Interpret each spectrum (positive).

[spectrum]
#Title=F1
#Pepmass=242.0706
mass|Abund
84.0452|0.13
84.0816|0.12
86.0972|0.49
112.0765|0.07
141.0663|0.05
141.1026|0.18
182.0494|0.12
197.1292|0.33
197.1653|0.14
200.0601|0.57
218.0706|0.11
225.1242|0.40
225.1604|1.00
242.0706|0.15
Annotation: Mass differences fit C2H2O to 200.0601, C2H4O2 to 182.0494. Fragments with one fitting formula: 141.1026 C7H13N2O+, 141.0663 C6H9N2O2+, 112.0765 C6H10NO+, 86.0972 C5H12N+, 84.0816 C5H10N+, 84.0452 C4H6NO+. Often a marker: 86.0972 (leucine or isoleucine immonium); isomers are possible. Elutes at 2.8 min.

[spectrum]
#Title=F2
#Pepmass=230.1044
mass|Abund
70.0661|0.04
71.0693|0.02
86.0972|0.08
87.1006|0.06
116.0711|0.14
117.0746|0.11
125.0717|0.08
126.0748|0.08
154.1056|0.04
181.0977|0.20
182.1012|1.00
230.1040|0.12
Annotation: Composition C10H17N2O2S+; not identified further. What was isolated is the M+1 isotope of that ion. Elutes at 4.4 min.

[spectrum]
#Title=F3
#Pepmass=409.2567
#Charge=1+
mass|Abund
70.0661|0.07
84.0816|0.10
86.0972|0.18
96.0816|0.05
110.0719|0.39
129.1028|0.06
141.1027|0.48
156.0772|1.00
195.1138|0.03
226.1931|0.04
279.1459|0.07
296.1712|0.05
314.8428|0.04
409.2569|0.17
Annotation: Tentative composition C19H33N6O4+. Confidence 0.68. Elutes at 4.4 min.
Assigned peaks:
- 70.0661: C4H8N+
- 84.0816: C5H10N+
- 86.0972: C5H12N+
- 96.0816: C6H10N+
- 110.0719: C5H8N3+
- 129.1028: C6H13N2O+
- 141.1027: C7H13N2O+
- 156.0772: C6H10N3O2+
- 279.1459: C13H19N4O3+ loss of C6H14N2O
- 409.2569: precursor

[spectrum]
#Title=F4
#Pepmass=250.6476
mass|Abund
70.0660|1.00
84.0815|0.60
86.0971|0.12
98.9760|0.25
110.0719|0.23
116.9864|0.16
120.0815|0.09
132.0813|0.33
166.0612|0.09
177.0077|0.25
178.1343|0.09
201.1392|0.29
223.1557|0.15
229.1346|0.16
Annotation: Not annotated. Elutes at 4.5 min.

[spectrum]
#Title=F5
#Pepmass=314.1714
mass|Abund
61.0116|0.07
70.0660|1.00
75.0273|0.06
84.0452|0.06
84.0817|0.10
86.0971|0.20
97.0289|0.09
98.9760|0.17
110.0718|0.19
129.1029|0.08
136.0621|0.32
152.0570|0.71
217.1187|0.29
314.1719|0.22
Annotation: Tentative composition C14H24N3O5+. May be an in-source fragment. Confidence 0.90. Elutes at 5.0 min.
Assigned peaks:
- 70.0660: C4H8N+
- 84.0452: C4H6NO+
- 84.0817: C5H10N+
- 86.0971: C5H12N+
- 97.0289: C5H5O2+
- 110.0718: C5H8N3+
- 129.1029: C6H13N2O+ loss of C8H11NO4
- 217.1187: C9H17N2O4+ loss of C5H7NO
- 314.1719: precursor

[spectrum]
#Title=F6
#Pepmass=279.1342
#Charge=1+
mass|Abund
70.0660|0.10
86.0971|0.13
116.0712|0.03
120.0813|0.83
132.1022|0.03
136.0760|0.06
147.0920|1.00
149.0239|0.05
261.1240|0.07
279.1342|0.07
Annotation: Likely alpha-ribazole, Cc1cc2ncn(C3OC(CO)C(O)C3O)c2cc1C (C14H18N2O4, [M+H]+). Likely class: Nucleoside and nucleotide analogues. Confidence 0.78. Elutes at 5.0 min.
Candidates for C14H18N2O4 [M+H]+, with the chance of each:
- 0.78 alpha-ribazole, Cc1cc2ncn(C3OC(CO)C(O)C3O)c2cc1C
- 0.22 not listed
Assigned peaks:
- 70.0660: C4H8N+
- 86.0971: C5H12N+ loss of C9H7NO4
- 120.0813: C8H10N+ loss of C6H9NO4
- 136.0760: C8H10NO+ loss of C6H9NO3
- 147.0920: C9H11N2+ from *n1cnc2cc(C)c(C)cc21
- 149.0239: C8H5O3+ loss of C6H14N2O
- 261.1240: C14H17N2O3+ loss of H2O
- 279.1342: precursor

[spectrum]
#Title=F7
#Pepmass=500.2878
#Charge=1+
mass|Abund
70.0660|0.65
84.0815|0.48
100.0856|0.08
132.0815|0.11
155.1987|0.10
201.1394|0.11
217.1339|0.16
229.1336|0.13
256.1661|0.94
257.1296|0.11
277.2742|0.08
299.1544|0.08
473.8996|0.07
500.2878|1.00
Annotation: Tentative composition C26H38N5O5+. Confidence 0.63. Elutes at 5.1 min.
Assigned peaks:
- 70.0660: C4H8N+
- 84.0815: C5H10N+
- 132.0815: C9H10N+
- 201.1394: C13H17N2+
- 217.1339: C13H17N2O+
- 229.1336: C14H17N2O+
- 256.1661: C12H22N3O3+
- 257.1296: C15H17N2O2+
- 500.2878: precursor

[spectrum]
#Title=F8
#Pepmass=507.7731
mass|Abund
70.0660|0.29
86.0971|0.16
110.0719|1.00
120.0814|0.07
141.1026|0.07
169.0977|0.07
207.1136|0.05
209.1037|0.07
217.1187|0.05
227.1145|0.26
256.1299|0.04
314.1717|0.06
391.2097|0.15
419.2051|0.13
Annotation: Fragments with one fitting formula: 169.0977 C8H13N2O2+, 141.1026 C7H13N2O+, 120.0814 C8H10N+, 110.0719 C5H8N3+, 86.0971 C5H12N+. Often a marker: 110.0719 (histidine immonium), 86.0971 (leucine or isoleucine immonium); isomers are possible. Elutes at 5.2 min.

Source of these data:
Source: Bacillus simplex
Acquired on: Q Exactive
Preparation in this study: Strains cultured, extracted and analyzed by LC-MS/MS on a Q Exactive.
Sample: strain: TAGEM15-70-B13
Project: Tiny Earth JGI strains Batch 1
Repository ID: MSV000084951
